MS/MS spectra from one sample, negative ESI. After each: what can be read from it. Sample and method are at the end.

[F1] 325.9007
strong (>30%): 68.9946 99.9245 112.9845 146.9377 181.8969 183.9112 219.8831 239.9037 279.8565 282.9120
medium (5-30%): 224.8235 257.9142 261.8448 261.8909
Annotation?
Likely inorganic or metal-containing ion. (p = 0.65) The spectrum may be mixed. Retention 1.8 min. Collision energy 40.

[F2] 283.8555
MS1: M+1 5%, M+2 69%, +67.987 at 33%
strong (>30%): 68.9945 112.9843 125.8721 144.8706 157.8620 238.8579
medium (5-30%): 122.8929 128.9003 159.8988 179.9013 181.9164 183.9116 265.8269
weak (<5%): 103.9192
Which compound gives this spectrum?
Likely inorganic or metal-containing ion. (p = 0.80). Retention 1.7 min. Collision energy 40.

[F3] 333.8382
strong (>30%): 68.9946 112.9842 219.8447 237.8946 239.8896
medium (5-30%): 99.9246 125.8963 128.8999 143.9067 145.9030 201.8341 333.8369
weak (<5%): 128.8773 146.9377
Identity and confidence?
Likely inorganic or metal-containing ion. (p = 0.80) The spectrum may be mixed. Retention 1.8 min. Collision energy 40.

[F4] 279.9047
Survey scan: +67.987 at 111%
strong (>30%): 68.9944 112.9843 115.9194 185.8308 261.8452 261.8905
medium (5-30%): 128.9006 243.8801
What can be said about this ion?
Likely inorganic or metal-containing ion. (p = 0.80). Retention 1.8 min. Collision energy 40.

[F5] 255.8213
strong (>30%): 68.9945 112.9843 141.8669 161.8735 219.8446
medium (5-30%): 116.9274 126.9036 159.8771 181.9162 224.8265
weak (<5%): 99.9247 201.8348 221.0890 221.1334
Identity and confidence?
Likely inorganic or metal-containing ion. (p = 0.80) The spectrum may be mixed. Retention 1.8 min. Collision energy 40.

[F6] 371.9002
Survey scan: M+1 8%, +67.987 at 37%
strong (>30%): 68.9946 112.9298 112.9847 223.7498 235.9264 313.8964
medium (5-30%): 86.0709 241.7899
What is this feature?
Likely inorganic or metal-containing ion. (p = 0.65). Retention 1.8 min. Collision energy 40.

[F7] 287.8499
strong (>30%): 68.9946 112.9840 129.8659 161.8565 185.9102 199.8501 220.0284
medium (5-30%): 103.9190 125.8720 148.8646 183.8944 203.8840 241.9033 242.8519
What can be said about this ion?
Likely inorganic or metal-containing ion. (p = 0.80) The spectrum may be mixed. Retention 1.8 min. Collision energy 40.

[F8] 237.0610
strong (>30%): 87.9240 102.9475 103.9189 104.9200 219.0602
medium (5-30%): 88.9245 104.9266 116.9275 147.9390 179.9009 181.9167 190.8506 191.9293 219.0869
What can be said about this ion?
Likely inorganic or metal-containing ion. (p = 0.80) The spectrum may be mixed. Retention 1.8 min. Collision energy 40.

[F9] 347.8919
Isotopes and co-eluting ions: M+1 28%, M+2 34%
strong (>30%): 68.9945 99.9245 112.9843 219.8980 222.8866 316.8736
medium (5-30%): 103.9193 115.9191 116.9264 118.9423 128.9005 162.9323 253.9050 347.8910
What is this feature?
Likely inorganic or metal-containing ion. (p = 0.80). Retention 1.8 min. Collision energy 40.

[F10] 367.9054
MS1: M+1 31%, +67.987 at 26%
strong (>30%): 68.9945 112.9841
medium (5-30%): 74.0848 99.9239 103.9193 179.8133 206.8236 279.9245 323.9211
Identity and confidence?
Likely inorganic or metal-containing ion. (p = 0.80). Retention 1.8 min. Collision energy 40.

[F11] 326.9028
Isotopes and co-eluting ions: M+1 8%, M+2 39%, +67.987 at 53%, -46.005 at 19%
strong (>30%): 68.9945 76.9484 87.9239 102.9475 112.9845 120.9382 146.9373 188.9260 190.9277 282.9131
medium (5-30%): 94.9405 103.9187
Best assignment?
Likely inorganic or metal-containing ion. (p = 0.65). Retention 1.8 min. Collision energy 40.

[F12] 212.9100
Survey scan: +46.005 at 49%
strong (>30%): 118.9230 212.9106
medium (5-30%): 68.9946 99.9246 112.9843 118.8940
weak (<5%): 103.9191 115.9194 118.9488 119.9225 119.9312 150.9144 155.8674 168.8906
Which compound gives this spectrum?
Likely inorganic or metal-containing ion. (p = 0.80). Retention 1.8 min. Collision energy 40.

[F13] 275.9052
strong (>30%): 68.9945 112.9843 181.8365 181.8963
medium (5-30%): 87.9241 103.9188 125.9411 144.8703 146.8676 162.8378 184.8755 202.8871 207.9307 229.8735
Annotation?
Likely inorganic or metal-containing ion. (p = 0.80) The spectrum may be mixed. Retention 1.8 min. Collision energy 40.

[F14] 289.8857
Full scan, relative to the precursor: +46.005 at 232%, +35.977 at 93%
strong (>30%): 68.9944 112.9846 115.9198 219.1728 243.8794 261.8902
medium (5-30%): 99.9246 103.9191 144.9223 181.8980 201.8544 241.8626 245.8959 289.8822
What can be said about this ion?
Likely inorganic or metal-containing ion. (p = 0.80). Retention 1.8 min. Collision energy 40.

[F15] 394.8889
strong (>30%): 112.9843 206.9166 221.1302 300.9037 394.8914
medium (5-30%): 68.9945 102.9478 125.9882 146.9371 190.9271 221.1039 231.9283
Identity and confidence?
Likely inorganic or metal-containing ion. (p = 0.80). Retention 1.8 min. Collision energy 40.

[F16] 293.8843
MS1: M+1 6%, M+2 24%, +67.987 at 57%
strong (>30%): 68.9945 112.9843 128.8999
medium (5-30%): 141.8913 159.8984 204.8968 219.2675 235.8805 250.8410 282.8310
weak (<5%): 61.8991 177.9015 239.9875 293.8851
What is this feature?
Likely inorganic or metal-containing ion. (p = 0.80). Retention 1.8 min. Collision energy 40.

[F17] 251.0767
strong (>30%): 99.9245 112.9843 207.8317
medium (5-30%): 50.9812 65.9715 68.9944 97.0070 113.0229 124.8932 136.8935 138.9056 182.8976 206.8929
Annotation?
Likely inorganic or metal-containing ion. (p = 0.80) The spectrum may be mixed. Retention 1.8 min. Collision energy 40.

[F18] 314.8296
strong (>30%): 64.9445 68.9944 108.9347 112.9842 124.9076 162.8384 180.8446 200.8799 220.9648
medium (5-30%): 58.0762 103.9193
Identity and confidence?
Likely inorganic or metal-containing ion. (p = 0.65) The spectrum may be mixed. Retention 1.7 min. Collision energy 40.

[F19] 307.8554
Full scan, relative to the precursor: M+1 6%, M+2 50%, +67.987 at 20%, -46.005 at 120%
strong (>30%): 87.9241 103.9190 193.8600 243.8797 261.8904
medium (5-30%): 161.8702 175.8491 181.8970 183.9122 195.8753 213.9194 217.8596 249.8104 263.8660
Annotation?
Likely inorganic or metal-containing ion. (p = 0.80). Retention 1.8 min. Collision energy 40.

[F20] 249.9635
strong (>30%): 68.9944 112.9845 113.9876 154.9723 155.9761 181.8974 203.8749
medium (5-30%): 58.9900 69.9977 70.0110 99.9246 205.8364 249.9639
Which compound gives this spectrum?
Likely inorganic or metal-containing ion. (p = 0.80) The spectrum may be mixed. Retention 1.8 min. Collision energy 40.

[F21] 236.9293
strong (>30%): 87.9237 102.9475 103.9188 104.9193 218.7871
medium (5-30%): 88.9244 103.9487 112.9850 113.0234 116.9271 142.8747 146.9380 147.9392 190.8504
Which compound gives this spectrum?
Likely inorganic or metal-containing ion. (p = 0.80). Retention 1.8 min. Collision energy 40.

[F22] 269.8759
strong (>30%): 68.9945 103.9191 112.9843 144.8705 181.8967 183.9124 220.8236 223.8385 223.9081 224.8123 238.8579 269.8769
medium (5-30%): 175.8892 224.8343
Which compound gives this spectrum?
Likely inorganic or metal-containing ion. (p = 0.80). Retention 1.8 min. Collision energy 40.

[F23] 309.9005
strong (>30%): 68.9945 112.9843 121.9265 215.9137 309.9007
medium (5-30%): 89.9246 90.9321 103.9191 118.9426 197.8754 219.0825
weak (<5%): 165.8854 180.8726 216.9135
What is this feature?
Likely inorganic or metal-containing ion. (p = 0.80). Retention 1.8 min. Collision energy 40.

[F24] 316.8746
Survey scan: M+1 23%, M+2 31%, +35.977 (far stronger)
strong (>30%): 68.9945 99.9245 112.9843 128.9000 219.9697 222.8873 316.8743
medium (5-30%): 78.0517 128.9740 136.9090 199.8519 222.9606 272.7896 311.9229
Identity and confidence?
Likely inorganic or metal-containing ion. (p = 0.80). Retention 1.8 min. Collision energy 40.

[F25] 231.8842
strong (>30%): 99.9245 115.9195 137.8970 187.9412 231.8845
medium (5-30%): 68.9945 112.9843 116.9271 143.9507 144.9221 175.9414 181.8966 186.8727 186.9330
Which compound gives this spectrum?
Likely inorganic or metal-containing ion. (p = 0.80) The spectrum may be mixed. Retention 1.7 min. Collision energy 40.

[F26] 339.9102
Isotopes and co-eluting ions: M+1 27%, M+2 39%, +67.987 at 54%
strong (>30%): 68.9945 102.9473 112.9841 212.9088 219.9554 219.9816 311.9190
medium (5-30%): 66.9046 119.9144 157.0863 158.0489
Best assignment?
Likely inorganic or metal-containing ion. (p = 0.65). Retention 1.8 min. Collision energy 40.

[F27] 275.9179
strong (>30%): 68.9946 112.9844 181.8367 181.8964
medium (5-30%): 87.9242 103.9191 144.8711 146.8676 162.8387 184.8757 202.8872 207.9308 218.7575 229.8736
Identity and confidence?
Likely inorganic or metal-containing ion. (p = 0.80) The spectrum may be mixed. Retention 1.7 min. Collision energy 40.

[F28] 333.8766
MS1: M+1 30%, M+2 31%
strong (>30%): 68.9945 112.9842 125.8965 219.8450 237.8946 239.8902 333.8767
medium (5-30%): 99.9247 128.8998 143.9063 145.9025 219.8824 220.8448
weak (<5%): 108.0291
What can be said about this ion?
Likely inorganic or metal-containing ion. (p = 0.80). Retention 1.8 min. Collision energy 40.

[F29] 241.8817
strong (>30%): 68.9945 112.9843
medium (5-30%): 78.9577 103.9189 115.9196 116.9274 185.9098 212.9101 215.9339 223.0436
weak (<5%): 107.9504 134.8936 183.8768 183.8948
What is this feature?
Likely inorganic or metal-containing ion. (p = 0.80) The spectrum may be mixed. Retention 1.8 min. Collision energy 40.

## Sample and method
Sample origin: Edwardsiella tarda
MS platform: Agilent 6470A
Preparation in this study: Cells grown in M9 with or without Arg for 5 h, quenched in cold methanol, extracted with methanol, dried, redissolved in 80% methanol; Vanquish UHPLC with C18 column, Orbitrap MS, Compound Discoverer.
Sample: treatment: exogenous L-arginine; medium: M9 minimal medium; strain: ATCC 15947; material: Bacterial cells; time: 5 h
Data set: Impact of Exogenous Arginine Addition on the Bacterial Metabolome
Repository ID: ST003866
